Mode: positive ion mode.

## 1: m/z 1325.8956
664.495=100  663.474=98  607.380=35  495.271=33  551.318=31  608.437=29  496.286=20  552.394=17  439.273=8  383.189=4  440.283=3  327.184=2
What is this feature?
Composition C84H127O8P2+; not identified further. Another ion of the same compound would help confirm this. Much of the strong signal is not assigned to this ion. Observed at 58.9 min.

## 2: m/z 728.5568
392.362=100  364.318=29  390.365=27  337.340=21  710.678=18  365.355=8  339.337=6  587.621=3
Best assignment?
Ion formula probably C41H79NO7P+. This scan alone may not settle the call. Observed at 59.0 min.

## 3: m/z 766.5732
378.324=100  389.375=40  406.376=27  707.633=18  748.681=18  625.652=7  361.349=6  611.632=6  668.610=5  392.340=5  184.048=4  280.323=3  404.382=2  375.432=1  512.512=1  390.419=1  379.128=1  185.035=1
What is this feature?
Ion formula probably C44H81NO7P+. This scan alone may not settle the call. Observed at 59.1 min.

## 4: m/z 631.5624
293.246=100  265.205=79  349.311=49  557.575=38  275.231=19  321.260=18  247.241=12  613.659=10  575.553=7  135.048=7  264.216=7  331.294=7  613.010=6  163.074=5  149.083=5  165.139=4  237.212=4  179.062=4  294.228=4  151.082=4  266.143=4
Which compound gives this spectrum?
Ion formula probably C41H75O4+. This scan alone may not settle the call. Observed at 59.3 min.

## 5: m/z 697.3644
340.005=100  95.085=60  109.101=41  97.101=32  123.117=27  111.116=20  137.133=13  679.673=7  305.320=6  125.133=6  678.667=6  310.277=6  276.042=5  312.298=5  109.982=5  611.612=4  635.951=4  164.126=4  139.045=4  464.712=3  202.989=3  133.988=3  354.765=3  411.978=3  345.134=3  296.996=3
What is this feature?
Fragments with one fitting formula: 137.133 C10H17+, 125.133 C9H17+, 123.117 C9H15+, 111.116 C8H15+, 109.101 C8H13+, 97.101 C7H13+, 95.085 C7H11+. Formula: undetermined. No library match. Observed at 59.4 min.

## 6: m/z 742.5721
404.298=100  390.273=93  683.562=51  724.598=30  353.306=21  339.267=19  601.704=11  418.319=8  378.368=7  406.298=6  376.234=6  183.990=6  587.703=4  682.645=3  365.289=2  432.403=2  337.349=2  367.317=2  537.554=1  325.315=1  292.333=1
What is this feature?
Ion formula probably C42H81NO7P+. This scan alone may not settle the call. Observed at 59.5 min.

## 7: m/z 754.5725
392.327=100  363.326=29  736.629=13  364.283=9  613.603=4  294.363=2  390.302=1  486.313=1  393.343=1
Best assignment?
Ion formula probably C43H81NO7P+. Observed at 59.6 min.
Peaks: 363.326 C24H43O2+; 364.283 C22H38NO3+; 392.327 C21H47NO3P+

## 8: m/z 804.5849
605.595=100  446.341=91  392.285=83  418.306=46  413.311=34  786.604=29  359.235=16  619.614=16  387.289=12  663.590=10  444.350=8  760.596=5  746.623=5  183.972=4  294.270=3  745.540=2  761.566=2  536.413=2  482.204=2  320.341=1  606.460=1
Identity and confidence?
Composition C47H83NO7P+; not identified further. This scan alone may not settle the call. Observed at 59.7 min.

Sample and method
Organism or sample type: Homo sapiens
Mass spectrometer: LTQ Orbitrap Velos
Study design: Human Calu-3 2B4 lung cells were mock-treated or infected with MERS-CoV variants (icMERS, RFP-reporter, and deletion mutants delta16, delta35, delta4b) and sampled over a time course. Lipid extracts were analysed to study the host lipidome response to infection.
Run details: time: 18 hours; material: Calu-3 2B4 cells; treatment: mock infection; method: lipidomics, positive mode
Data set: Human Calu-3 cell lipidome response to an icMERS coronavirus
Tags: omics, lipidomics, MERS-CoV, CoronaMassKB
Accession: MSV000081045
